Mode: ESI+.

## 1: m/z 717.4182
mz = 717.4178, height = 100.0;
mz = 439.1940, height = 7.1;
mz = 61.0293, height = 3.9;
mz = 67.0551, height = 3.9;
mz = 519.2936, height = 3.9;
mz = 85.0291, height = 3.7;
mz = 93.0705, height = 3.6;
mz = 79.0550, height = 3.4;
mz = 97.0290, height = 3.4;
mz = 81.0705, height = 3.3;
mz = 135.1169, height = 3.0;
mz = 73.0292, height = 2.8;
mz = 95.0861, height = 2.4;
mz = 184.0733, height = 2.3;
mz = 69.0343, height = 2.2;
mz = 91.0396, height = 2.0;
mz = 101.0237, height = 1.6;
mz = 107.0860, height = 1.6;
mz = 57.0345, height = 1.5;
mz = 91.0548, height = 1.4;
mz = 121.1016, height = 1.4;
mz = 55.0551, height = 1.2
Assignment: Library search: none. No confident formula. By mass alone: 135.1169 C10H15+, 121.1016 C9H13+, 107.0860 C8H11+, 101.0237 C4H5O3+, 97.0290 C5H5O2+, 95.0861 C7H11+, 93.0705 C7H9+, 91.0548 C7H7+, 91.0396 C3H7O3+. Possible markers: 91.0548 (benzyl or tropylium). Collision energy 27.5.

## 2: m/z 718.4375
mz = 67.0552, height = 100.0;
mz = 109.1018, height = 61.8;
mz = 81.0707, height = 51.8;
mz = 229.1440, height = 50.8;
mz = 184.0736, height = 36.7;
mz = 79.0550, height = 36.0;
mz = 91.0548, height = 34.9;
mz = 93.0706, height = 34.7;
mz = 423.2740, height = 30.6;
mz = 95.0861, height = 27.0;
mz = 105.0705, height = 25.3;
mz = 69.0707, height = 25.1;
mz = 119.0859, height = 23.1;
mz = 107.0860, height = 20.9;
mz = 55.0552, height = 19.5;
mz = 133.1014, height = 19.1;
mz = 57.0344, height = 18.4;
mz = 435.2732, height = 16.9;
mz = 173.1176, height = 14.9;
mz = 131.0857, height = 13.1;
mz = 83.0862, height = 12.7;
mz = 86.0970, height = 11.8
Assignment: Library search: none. No confident formula. By mass alone: 173.1176 C9H17O3+, 133.1014 C10H13+, 131.0857 C10H11+, 119.0859 C9H11+, 109.1018 C8H13+, 107.0860 C8H11+, 95.0861 C7H11+, 91.0548 C7H7+, 86.0970 C5H12N+. Possible markers: 91.0548 (benzyl or tropylium). Collision energy 27.5.

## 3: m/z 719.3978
mz = 719.3969, height = 100.0, id = precursor;
mz = 441.1728, height = 5.2, id = C19H30NaO10+;
mz = 85.0291, height = 4.3, id = C4H5O2+;
mz = 91.0548, height = 4.1, id = C7H7+;
mz = 61.0293, height = 3.8, id = C2H5O2+;
mz = 97.0289, height = 3.8, id = C5H5O2+;
mz = 67.0550, height = 3.6, id = C5H7+;
mz = 119.0858, height = 3.6, id = C9H11+;
mz = 79.0549, height = 3.0, id = C6H7+;
mz = 95.0860, height = 3.0, id = C7H11+;
mz = 519.2943, height = 3.0;
mz = 81.0343, height = 2.9, id = C5H5O+;
mz = 81.0706, height = 2.9, id = C6H9+;
mz = 93.0704, height = 2.9, id = C7H9+;
mz = 73.0291, height = 2.7, id = C3H5O2+;
mz = 69.0343, height = 2.3, id = C4H5O+;
mz = 91.0395, height = 2.3, id = C3H7O3+;
mz = 243.0835, height = 2.1, id = C9H16NaO6+;
mz = 101.0237, height = 2.0, id = C4H5O3+;
mz = 109.1019, height = 1.7, id = C8H13+;
mz = 105.0703, height = 1.4, id = C8H9+;
mz = 107.0860, height = 1.4, id = C8H11+
Assignment: C37H60NaO12+; most likely C37H60O12 as [M+Na]+. No structure assigned. Collision energy 27.5.

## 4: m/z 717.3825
mz = 717.3802, height = 100.0, id = precursor;
mz = 249.1098, height = 11.2, id = C12H18NaO4+;
mz = 491.2615, height = 8.2, id = C25H40NaO8+;
mz = 93.0704, height = 6.1, id = C7H9+;
mz = 79.0549, height = 5.8, id = C6H7+;
mz = 67.0551, height = 5.5, id = C5H7+;
mz = 61.0292, height = 5.4, id = C2H5O2+;
mz = 85.0290, height = 5.4, id = C4H5O2+;
mz = 467.1893, height = 4.9, id = C21H32NaO10+;
mz = 81.0705, height = 4.3, id = C6H9+;
mz = 97.0289, height = 4.2, id = C5H5O2+;
mz = 73.0292, height = 3.8, id = C3H5O2+;
mz = 95.0860, height = 3.6, id = C7H11+;
mz = 69.0342, height = 3.1, id = C4H5O+;
mz = 91.0395, height = 3.1, id = C3H7O3+;
mz = 91.0548, height = 2.7, id = C7H7+;
mz = 121.1014, height = 2.7, id = C9H13+;
mz = 107.0858, height = 2.5, id = C8H11+;
mz = 57.0344, height = 2.3, id = C3H5O+;
mz = 163.1118, height = 2.2, id = C11H15O+;
mz = 243.0840, height = 2.2, id = C9H16NaO6+;
mz = 105.0703, height = 2.0, id = C8H9+
Assignment: Tentative composition C37H58NaO12+. Collision energy 27.5.

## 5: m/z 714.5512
mz = 262.2530, height = 100.0, id = C18H32N+;
mz = 516.4775, height = 44.5, id = C34H62NO2+;
mz = 534.4880, height = 28.6, id = C34H64NO3+;
mz = 94.0657, height = 14.3, id = C6H8N+;
mz = 67.0550, height = 10.1, id = C5H7+;
mz = 696.5396, height = 8.9, id = C40H74NO8+ (loss of H2O);
mz = 81.0706, height = 8.3, id = C6H9+;
mz = 79.0549, height = 7.9, id = C6H7+;
mz = 504.4766, height = 7.9, id = C33H62NO2+;
mz = 95.0735, height = 7.8;
mz = 95.0860, height = 7.6, id = C7H11+;
mz = 250.2533, height = 7.3, id = C17H32N+;
mz = 280.2632, height = 7.2, id = C18H34NO+;
mz = 93.0704, height = 7.0, id = C7H9+;
mz = 518.4941, height = 7.0, id = C34H64NO2+;
mz = 91.0548, height = 6.7, id = C7H7+;
mz = 272.2584, height = 6.7, id = C16H34NO2+;
mz = 69.0706, height = 6.4, id = C5H9+;
mz = 82.0657, height = 5.4, id = C5H8N+;
mz = 245.2268, height = 5.3, id = C18H29+;
mz = 233.2263, height = 5.1, id = C17H29+;
mz = 105.0703, height = 5.0, id = C8H9+
Assignment: Tentatively the lipid HexCer 34:2;O3 (C40H75NO9, [M+H]+). Collision energy 27.5.

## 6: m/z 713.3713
mz = 713.3716, height = 100.0, id = precursor;
mz = 501.2298, height = 10.1, id = C22H38NaO11+;
mz = 453.2099, height = 9.7, id = C21H34NaO9+;
mz = 85.0291, height = 4.4, id = C4H5O2+;
mz = 81.0705, height = 4.2, id = C6H9+;
mz = 97.0291, height = 3.6, id = C5H5O2+;
mz = 73.0292, height = 3.5, id = C3H5O2+;
mz = 283.1511, height = 3.5, id = C13H24NaO5+;
mz = 61.0293, height = 3.4, id = C2H5O2+;
mz = 93.0705, height = 3.4, id = C7H9+;
mz = 67.0551, height = 3.2, id = C5H7+;
mz = 81.0341, height = 2.9, id = C5H5O+;
mz = 79.0548, height = 2.7, id = C6H7+;
mz = 91.0547, height = 2.6, id = C7H7+;
mz = 243.0844, height = 2.4, id = C9H16NaO6+;
mz = 91.0395, height = 2.3, id = C3H7O3+;
mz = 101.0235, height = 2.0, id = C4H5O3+;
mz = 69.0342, height = 1.9, id = C4H5O+;
mz = 107.0859, height = 1.9, id = C8H11+;
mz = 121.1012, height = 1.9, id = C9H13+;
mz = 149.0958, height = 1.8, id = C10H13O+;
mz = 71.0500, height = 1.6, id = C4H7O+
Assignment: Tentative composition C34H58NaO14+. Collision energy 27.5.

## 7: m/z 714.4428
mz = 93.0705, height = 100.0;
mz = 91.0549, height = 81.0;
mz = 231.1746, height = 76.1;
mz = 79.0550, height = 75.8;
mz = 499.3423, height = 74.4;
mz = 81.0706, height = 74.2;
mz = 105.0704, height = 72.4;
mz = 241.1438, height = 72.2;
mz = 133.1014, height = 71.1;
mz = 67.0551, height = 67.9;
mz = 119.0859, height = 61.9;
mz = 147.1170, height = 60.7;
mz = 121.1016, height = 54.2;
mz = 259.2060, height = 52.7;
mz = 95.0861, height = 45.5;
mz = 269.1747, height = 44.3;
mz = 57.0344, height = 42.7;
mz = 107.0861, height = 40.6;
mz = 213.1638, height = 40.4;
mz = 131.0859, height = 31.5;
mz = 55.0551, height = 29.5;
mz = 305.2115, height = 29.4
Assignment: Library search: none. No confident formula. By mass alone: 147.1170 C11H15+, 133.1014 C10H13+, 131.0859 C10H11+, 121.1016 C9H13+, 119.0859 C9H11+, 107.0861 C8H11+, 105.0704 C8H9+, 95.0861 C7H11+. Collision energy 27.5.

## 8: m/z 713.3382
mz = 713.3329, height = 100.0, id = precursor;
mz = 301.0894, height = 15.0, id = C11H18NaO8+;
mz = 469.2051, height = 13.7, id = C21H34NaO10+;
mz = 541.2259, height = 8.9, id = C24H38NaO12+;
mz = 385.1833, height = 7.9, id = C17H30NaO8+;
mz = 185.0422, height = 6.1, id = C6H10NaO5+;
mz = 373.1112, height = 5.0, id = C14H22NaO10+;
mz = 85.0292, height = 4.7, id = C4H5O2+;
mz = 611.3038, height = 4.7, id = C29H48NaO12+;
mz = 97.0290, height = 4.3, id = C5H5O2+;
mz = 485.1971, height = 4.0;
mz = 61.0293, height = 3.9, id = C2H5O2+;
mz = 243.0838, height = 3.9, id = C9H16NaO6+;
mz = 443.1888, height = 3.9, id = C19H32NaO10+;
mz = 528.2176, height = 3.9, id = C23H37NaO12+•;
mz = 315.1051, height = 3.8, id = C12H20NaO8+;
mz = 251.1259, height = 3.7, id = C12H20NaO4+;
mz = 349.1619, height = 3.7, id = C17H26NaO6+;
mz = 81.0342, height = 3.5, id = C5H5O+;
mz = 499.2130, height = 3.5;
mz = 612.3120, height = 3.5;
mz = 91.0397, height = 3.4, id = C3H7O3+
Assignment: Tentative composition C33H54NaO15+. Collision energy 27.5.

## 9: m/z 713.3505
mz = 713.3506, height = 100.0, id = precursor;
mz = 641.2939, height = 8.3;
mz = 612.2921, height = 3.1;
mz = 81.0706, height = 0.9, id = C6H9+;
mz = 67.0552, height = 0.7, id = C5H7+;
mz = 642.2988, height = 0.7;
mz = 91.0547, height = 0.6, id = C7H7+;
mz = 557.2354, height = 0.6, id = C28H38NaO10+;
mz = 55.0553, height = 0.5;
mz = 71.0865, height = 0.5, id = C5H11+;
mz = 93.0707, height = 0.5, id = C7H9+;
mz = 387.1433, height = 0.5, id = C21H23O7+
Assignment: Tentative composition C37H54NaO12+. Collision energy 27.5.

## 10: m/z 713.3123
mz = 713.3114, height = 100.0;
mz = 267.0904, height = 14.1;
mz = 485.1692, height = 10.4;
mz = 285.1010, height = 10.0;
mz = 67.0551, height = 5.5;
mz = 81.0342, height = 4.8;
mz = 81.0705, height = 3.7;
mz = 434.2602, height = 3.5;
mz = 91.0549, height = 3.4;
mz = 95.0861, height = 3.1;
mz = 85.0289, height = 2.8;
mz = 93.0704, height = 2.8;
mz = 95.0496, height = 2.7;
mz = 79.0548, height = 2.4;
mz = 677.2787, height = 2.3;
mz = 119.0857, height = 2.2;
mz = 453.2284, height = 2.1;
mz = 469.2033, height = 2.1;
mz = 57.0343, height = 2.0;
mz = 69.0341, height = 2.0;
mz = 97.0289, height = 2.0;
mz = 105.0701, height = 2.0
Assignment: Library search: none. No confident formula. By mass alone: 119.0857 C9H11+, 105.0701 C8H9+, 97.0289 C5H5O2+, 95.0861 C7H11+, 95.0496 C6H7O+, 93.0704 C7H9+, 85.0289 C4H5O2+, 79.0548 C6H7+, 69.0341 C4H5O+. Collision energy 27.5.

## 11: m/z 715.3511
mz = 715.3507, height = 100.0, id = precursor;
mz = 469.2052, height = 10.7;
mz = 85.0291, height = 5.5, id = C4H5O2+;
mz = 81.0343, height = 5.0, id = C5H5O+;
mz = 443.1894, height = 4.4, id = C19H32NaO10+;
mz = 61.0293, height = 3.6, id = C2H5O2+;
mz = 487.2147, height = 3.6, id = C21H36NaO11+;
mz = 97.0289, height = 3.4, id = C5H5O2+;
mz = 73.0292, height = 3.0, id = C3H5O2+;
mz = 81.0705, height = 2.6, id = C6H9+;
mz = 91.0548, height = 2.6, id = C7H7+;
mz = 91.0395, height = 2.5, id = C3H7O3+;
mz = 121.1014, height = 2.4, id = C9H13+;
mz = 193.1225, height = 2.4, id = C12H17O2+;
mz = 243.0840, height = 2.4, id = C9H16NaO6+;
mz = 69.0344, height = 2.3, id = C4H5O+;
mz = 79.0550, height = 2.3, id = C6H7+;
mz = 95.0497, height = 2.2, id = C6H7O+;
mz = 671.3268, height = 2.1;
mz = 105.0702, height = 2.0, id = C8H9+;
mz = 269.1375, height = 2.0, id = C14H21O5+;
mz = 93.0704, height = 1.8, id = C7H9+
Assignment: Tentative composition C33H56NaO15+. Collision energy 27.5.

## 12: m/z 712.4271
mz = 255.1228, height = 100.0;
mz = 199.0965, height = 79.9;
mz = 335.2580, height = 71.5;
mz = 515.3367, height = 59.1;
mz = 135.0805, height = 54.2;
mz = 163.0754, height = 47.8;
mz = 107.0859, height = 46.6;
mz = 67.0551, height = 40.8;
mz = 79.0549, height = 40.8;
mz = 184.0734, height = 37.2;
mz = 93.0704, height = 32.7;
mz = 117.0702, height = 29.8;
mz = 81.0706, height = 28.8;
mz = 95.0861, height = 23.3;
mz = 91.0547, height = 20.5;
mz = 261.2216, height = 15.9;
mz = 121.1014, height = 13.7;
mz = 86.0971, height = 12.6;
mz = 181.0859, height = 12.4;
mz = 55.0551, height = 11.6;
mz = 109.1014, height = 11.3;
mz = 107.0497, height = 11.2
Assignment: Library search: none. Ranked ion formulas (unconfirmed): C37H62NO12+, score 0.54. Under C37H62NO12+: fragments: 515.3367 C31H47O6+, 335.2580 C21H35O3+, 261.2216 C18H29O+, 255.1228 C13H19O5+, 199.0965 C10H15O4+, 181.0859 C10H13O3+, 163.0754 C10H11O2+, 135.0805 C9H11O+, 121.1014 C9H13+, 117.0702 C9H9+, 109.1014 C8H13+, 107.0859 C8H11+, 107.0497 C7H7O+, 95.0861 C7H11+, 93.0704 C7H9+, 91.0547 C7H7+, 81.0706 C6H9+, 79.0549 C6H7+, 67.0551 C5H7+, 55.0551 C4H7+. Collision energy 27.5.

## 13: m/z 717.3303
mz = 717.3313, height = 100.0, id = precursor;
mz = 573.2513, height = 19.1, id = C25H42NaO13+;
mz = 501.2380, height = 9.8;
mz = 357.1513, height = 6.5, id = C15H26NaO8+;
mz = 283.1520, height = 6.3, id = C13H24NaO5+;
mz = 613.2830, height = 5.4, id = C28H46NaO13+;
mz = 615.2960, height = 5.2;
mz = 85.0292, height = 4.7, id = C4H5O2+;
mz = 473.2007, height = 4.7;
mz = 97.0288, height = 4.3, id = C5H5O2+;
mz = 437.2503, height = 4.2, id = C22H38NaO7+;
mz = 73.0291, height = 4.1, id = C3H5O2+;
mz = 301.0895, height = 4.1, id = C11H18NaO8+;
mz = 61.0294, height = 3.9, id = C2H5O2+;
mz = 315.1049, height = 3.8, id = C12H20NaO8+;
mz = 585.2869, height = 3.7, id = C27H46NaO12+;
mz = 81.0344, height = 3.5, id = C5H5O+;
mz = 129.0547, height = 3.2, id = C6H9O3+;
mz = 91.0395, height = 2.6, id = C3H7O3+;
mz = 93.0703, height = 2.6, id = C7H9+;
mz = 483.2556, height = 2.5, id = C23H40NaO9+;
mz = 67.0550, height = 2.2, id = C5H7+
Assignment: Tentative composition C32H54NaO16+. Collision energy 27.5.

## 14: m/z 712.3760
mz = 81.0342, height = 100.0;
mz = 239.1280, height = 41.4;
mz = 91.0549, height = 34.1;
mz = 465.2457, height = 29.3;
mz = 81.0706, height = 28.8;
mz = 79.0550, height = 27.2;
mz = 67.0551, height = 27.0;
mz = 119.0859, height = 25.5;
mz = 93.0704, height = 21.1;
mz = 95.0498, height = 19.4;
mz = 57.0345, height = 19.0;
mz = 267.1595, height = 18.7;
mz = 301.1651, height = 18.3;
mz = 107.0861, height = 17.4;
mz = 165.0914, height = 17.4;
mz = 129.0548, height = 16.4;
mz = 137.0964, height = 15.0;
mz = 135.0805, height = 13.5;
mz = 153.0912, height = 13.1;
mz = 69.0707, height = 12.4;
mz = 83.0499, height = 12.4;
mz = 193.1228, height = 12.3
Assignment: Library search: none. No confident formula. By mass alone: 165.0914 C10H13O2+, 153.0912 C9H13O2+, 137.0964 C9H13O+, 135.0805 C9H11O+, 129.0548 C6H9O3+, 119.0859 C9H11+, 107.0861 C8H11+, 93.0704 C7H9+. Collision energy 27.5.

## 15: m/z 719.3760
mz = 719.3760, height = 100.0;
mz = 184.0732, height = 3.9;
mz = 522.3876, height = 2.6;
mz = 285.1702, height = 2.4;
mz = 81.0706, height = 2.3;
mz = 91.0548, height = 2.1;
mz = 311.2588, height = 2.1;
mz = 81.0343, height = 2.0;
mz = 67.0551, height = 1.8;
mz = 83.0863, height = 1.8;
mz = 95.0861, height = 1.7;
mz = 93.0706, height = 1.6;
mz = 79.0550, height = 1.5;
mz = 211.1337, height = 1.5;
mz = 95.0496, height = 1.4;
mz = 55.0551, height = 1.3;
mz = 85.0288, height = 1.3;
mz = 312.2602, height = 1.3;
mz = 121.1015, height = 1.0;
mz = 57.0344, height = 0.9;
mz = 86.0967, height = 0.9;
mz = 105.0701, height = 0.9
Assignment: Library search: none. No confident formula. By mass alone: 121.1015 C9H13+, 105.0701 C8H9+, 95.0861 C7H11+, 95.0496 C6H7O+, 91.0548 C7H7+, 86.0967 C5H12N+, 85.0288 C4H5O2+. Possible markers: 91.0548 (benzyl or tropylium). Collision energy 27.5.

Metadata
Organism listed for the study: Bergenia purpurascens
Mass spectrometer: Q Exactive
Project: Reference metabolome of Bergenia purpurascens, several tissues, redundant spectra removed
